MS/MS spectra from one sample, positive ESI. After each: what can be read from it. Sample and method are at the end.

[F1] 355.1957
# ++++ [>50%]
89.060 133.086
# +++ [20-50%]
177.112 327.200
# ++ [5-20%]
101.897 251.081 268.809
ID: Fragments with one fitting formula: 89.060 C4H9O2+. Possible markers: 89.060 (polyethylene glycol unit). RT = 0.0 min

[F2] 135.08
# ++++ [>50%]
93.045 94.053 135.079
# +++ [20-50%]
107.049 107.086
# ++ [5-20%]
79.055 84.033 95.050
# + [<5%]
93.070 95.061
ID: Fragments with one fitting formula: 107.086 C8H11+, 107.049 C7H7O+, 95.050 C6H7O+, 79.055 C6H7+. RT = 0.0 min

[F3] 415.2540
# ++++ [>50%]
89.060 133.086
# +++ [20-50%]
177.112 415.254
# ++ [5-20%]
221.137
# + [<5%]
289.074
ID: Fragments with one fitting formula: 89.060 C4H9O2+. Possible markers: 89.060 (polyethylene glycol unit). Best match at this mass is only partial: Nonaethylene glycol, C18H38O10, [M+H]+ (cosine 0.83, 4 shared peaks). RT = 0.1 min

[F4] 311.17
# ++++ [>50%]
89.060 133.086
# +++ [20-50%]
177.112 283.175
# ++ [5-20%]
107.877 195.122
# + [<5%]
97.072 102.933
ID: Fragments with one fitting formula: 89.060 C4H9O2+. Possible markers: 89.060 (polyethylene glycol unit). RT = 0.1 min

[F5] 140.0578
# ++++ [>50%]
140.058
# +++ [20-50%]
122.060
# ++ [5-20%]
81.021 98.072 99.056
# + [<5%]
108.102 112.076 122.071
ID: Fragments with one fitting formula: 99.056 C4H7N2O+. RT = 0.1 min

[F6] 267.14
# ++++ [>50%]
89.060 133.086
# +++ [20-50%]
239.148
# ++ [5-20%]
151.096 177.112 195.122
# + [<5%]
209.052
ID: Fragments with one fitting formula: 89.060 C4H9O2+. Possible markers: 89.060 (polyethylene glycol unit). RT = 0.1 min

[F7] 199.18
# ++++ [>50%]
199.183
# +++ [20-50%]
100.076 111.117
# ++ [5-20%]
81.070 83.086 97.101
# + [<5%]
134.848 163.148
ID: Fragments with one fitting formula: 111.117 C8H15+, 100.076 C5H10NO+, 97.101 C7H13+, 83.086 C6H11+, 81.070 C6H9+. RT = 0.1 min

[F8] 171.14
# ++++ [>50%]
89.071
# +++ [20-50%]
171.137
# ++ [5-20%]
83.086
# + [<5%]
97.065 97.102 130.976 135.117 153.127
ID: Fragments with one fitting formula: 83.086 C6H11+. RT = 0.1 min

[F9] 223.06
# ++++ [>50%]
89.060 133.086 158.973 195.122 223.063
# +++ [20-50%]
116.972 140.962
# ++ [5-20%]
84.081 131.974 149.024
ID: Fragments with one fitting formula: 89.060 C4H9O2+. Possible markers: 89.060 (polyethylene glycol unit). RT = 0.1 min

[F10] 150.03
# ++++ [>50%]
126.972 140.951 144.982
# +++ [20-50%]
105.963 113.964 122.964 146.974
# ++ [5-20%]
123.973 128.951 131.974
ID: Reads as inorganic or metal-containing ion. RT = 0.1 min

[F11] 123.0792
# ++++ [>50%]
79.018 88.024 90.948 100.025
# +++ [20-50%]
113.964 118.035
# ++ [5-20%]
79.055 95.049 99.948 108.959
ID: Fragments with one fitting formula: 95.049 C6H7O+, 79.055 C6H7+, 79.018 C5H3O+. RT = 0.1 min

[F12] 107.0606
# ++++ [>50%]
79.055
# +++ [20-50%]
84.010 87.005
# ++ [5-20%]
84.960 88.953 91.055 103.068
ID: Fragments with one fitting formula: 79.055 C6H7+. RT = 0.1 min

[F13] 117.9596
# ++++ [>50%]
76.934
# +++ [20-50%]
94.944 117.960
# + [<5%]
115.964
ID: Reads as inorganic or metal-containing ion. RT = 0.1 min

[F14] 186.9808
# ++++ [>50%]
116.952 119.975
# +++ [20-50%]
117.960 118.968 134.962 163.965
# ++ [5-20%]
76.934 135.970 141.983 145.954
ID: Reads as inorganic or metal-containing ion. RT = 0.1 min

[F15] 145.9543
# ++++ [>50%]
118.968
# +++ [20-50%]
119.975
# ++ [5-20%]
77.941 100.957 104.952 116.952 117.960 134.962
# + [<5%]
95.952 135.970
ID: Reads as inorganic or metal-containing ion. RT = 0.1 min

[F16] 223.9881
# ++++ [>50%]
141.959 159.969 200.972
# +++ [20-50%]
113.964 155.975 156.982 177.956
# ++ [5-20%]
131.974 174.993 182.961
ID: Reads as inorganic or metal-containing ion. RT = 0.1 min

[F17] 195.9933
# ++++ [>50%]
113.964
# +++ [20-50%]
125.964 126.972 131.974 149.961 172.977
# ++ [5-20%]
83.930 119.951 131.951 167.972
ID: Reads as inorganic or metal-containing ion. RT = 0.1 min

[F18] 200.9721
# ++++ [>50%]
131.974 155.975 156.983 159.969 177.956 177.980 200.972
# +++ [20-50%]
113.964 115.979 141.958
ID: Reads as inorganic or metal-containing ion. RT = 0.1 min

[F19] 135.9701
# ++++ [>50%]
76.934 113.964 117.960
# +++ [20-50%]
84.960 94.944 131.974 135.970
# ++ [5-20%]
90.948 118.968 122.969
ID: Reads as inorganic or metal-containing ion. RT = 0.2 min

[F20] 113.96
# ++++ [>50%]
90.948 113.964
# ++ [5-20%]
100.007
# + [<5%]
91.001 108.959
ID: Reads as inorganic or metal-containing ion. RT = 0.2 min

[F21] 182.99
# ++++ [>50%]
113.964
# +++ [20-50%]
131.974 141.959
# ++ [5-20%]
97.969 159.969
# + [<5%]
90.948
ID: Reads as inorganic or metal-containing ion. RT = 0.2 min

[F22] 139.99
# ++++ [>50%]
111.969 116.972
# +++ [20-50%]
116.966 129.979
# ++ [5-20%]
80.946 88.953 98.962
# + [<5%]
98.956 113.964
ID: Reads as inorganic or metal-containing ion. RT = 0.2 min

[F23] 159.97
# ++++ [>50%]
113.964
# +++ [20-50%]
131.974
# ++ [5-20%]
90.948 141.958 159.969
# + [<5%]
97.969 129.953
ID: Reads as inorganic or metal-containing ion. RT = 0.2 min

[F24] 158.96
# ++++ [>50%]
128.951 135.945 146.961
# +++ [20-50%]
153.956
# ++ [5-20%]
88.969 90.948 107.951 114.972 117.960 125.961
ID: Reads as inorganic or metal-containing ion. RT = 0.2 min

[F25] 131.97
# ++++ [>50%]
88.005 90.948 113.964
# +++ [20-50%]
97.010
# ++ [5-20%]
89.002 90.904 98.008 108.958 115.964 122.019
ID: Reads as inorganic or metal-containing ion. A better scan would help confirm this. RT = 0.2 min

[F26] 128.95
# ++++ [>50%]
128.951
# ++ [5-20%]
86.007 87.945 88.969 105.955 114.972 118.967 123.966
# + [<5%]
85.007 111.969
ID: Reads as inorganic or metal-containing ion. RT = 0.2 min

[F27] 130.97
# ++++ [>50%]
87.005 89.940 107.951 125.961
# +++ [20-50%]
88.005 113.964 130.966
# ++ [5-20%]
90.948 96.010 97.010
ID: Reads as inorganic or metal-containing ion. RT = 0.2 min

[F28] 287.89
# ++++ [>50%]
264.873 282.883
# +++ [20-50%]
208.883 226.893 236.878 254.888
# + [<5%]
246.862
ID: Reads as inorganic or metal-containing ion. RT = 0.2 min

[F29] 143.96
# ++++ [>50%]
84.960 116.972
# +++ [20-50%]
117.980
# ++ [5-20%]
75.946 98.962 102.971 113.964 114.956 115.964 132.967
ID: Reads as inorganic or metal-containing ion. RT = 0.2 min

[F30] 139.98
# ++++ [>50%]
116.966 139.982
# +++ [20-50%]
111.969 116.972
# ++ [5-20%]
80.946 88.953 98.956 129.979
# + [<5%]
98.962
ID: Reads as inorganic or metal-containing ion. RT = 0.2 min

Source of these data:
Source: Homo sapiens
Mass spectrometer: Q Exactive
Study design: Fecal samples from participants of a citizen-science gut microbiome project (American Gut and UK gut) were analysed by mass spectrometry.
Material: feces
Method: Q Exactive
Title: AMG SeedGrant
MassIVE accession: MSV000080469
